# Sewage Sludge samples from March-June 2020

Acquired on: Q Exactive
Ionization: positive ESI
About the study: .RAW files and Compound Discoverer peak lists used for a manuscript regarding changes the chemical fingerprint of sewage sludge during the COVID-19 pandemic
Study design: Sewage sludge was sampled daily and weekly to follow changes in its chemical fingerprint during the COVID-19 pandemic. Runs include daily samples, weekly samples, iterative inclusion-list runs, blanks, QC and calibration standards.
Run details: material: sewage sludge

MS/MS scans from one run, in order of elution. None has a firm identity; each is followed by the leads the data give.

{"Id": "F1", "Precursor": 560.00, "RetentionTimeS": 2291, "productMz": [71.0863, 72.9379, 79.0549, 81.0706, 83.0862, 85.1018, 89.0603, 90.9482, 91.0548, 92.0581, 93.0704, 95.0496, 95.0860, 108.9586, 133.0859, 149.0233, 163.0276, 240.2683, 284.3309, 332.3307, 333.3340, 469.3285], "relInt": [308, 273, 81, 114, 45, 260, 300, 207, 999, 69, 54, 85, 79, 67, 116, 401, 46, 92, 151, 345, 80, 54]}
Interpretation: Low-mass fragments fit 95.0860 C7H11+, 95.0496 C6H7O+, 93.0704 C7H9+, 91.0548 C7H7+, 89.0603 C4H9O2+, 85.1018 C6H13+, 81.0706 C6H9+, 79.0549 C6H7+, 71.0863 C5H11+. Often a marker: 91.0548 (benzyl or tropylium), 89.0603 (polyethylene glycol unit); isomers are possible.

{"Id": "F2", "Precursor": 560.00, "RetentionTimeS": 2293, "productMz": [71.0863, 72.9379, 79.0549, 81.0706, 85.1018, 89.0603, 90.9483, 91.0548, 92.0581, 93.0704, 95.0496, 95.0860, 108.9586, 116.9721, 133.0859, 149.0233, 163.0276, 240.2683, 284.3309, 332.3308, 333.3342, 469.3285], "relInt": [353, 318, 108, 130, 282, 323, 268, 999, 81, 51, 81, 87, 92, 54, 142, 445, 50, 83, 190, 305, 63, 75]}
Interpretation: Low-mass fragments fit 95.0860 C7H11+, 95.0496 C6H7O+, 93.0704 C7H9+, 91.0548 C7H7+, 89.0603 C4H9O2+, 85.1018 C6H13+, 81.0706 C6H9+, 79.0549 C6H7+, 71.0863 C5H11+. Often a marker: 91.0548 (benzyl or tropylium), 89.0603 (polyethylene glycol unit); isomers are possible.

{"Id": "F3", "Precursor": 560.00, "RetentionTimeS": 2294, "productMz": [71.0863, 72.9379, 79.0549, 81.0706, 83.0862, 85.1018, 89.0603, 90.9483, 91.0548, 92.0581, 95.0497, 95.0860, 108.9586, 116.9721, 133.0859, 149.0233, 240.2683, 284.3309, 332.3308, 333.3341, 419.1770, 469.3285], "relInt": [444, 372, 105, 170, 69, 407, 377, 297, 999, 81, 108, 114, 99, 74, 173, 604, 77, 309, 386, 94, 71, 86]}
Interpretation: Low-mass fragments fit 95.0860 C7H11+, 95.0497 C6H7O+, 91.0548 C7H7+, 89.0603 C4H9O2+, 85.1018 C6H13+, 83.0862 C6H11+, 81.0706 C6H9+, 79.0549 C6H7+, 71.0863 C5H11+. Often a marker: 91.0548 (benzyl or tropylium), 89.0603 (polyethylene glycol unit); isomers are possible.

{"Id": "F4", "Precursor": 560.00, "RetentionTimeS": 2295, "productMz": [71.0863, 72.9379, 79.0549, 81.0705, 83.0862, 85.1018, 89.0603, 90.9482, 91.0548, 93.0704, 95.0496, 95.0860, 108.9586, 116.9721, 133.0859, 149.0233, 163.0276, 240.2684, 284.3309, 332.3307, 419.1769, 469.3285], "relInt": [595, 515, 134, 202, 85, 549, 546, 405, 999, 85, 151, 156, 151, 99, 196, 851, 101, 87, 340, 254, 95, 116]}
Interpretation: Low-mass fragments fit 95.0860 C7H11+, 95.0496 C6H7O+, 93.0704 C7H9+, 91.0548 C7H7+, 89.0603 C4H9O2+, 85.1018 C6H13+, 83.0862 C6H11+, 81.0705 C6H9+, 79.0549 C6H7+, 71.0863 C5H11+. Often a marker: 91.0548 (benzyl or tropylium), 89.0603 (polyethylene glycol unit); isomers are possible.

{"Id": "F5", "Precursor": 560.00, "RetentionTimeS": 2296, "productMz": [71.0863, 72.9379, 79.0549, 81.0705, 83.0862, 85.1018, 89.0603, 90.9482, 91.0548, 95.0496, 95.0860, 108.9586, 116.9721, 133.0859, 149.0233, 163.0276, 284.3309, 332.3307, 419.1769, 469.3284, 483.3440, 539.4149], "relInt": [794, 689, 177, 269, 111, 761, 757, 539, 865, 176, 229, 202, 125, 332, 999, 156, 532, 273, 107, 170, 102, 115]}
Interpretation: Low-mass fragments fit 95.0860 C7H11+, 95.0496 C6H7O+, 91.0548 C7H7+, 89.0603 C4H9O2+, 85.1018 C6H13+, 83.0862 C6H11+, 81.0705 C6H9+, 79.0549 C6H7+, 71.0863 C5H11+. Often a marker: 91.0548 (benzyl or tropylium), 89.0603 (polyethylene glycol unit); isomers are possible.

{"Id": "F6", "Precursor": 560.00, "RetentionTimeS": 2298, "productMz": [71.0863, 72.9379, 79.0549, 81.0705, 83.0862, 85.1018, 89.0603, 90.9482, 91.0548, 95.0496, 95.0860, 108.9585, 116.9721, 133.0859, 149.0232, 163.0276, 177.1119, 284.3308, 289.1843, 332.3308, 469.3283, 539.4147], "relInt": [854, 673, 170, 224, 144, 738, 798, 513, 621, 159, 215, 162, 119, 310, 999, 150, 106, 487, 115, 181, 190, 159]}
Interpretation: Low-mass fragments fit 95.0860 C7H11+, 95.0496 C6H7O+, 91.0548 C7H7+, 89.0603 C4H9O2+, 85.1018 C6H13+, 83.0862 C6H11+, 81.0705 C6H9+, 79.0549 C6H7+, 71.0863 C5H11+. Often a marker: 91.0548 (benzyl or tropylium), 89.0603 (polyethylene glycol unit); isomers are possible.

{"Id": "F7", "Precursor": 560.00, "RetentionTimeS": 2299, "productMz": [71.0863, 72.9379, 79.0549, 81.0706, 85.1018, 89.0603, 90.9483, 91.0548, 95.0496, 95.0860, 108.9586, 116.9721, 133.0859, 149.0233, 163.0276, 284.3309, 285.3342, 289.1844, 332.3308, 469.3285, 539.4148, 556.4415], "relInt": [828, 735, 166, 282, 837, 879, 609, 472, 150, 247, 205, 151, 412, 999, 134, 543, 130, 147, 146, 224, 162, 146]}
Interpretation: Low-mass fragments fit 95.0860 C7H11+, 95.0496 C6H7O+, 91.0548 C7H7+, 89.0603 C4H9O2+, 85.1018 C6H13+, 81.0706 C6H9+, 79.0549 C6H7+, 71.0863 C5H11+. Often a marker: 91.0548 (benzyl or tropylium), 89.0603 (polyethylene glycol unit); isomers are possible.

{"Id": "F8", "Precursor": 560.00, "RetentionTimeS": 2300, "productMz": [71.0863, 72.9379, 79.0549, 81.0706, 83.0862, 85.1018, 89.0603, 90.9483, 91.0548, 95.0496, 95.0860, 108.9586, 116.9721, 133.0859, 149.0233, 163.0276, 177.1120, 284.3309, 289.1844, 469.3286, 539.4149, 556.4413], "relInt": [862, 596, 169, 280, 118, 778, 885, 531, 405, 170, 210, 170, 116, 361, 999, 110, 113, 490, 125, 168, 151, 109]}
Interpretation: Low-mass fragments fit 95.0860 C7H11+, 95.0496 C6H7O+, 91.0548 C7H7+, 89.0603 C4H9O2+, 85.1018 C6H13+, 83.0862 C6H11+, 81.0706 C6H9+, 79.0549 C6H7+, 71.0863 C5H11+. Often a marker: 91.0548 (benzyl or tropylium), 89.0603 (polyethylene glycol unit); isomers are possible.
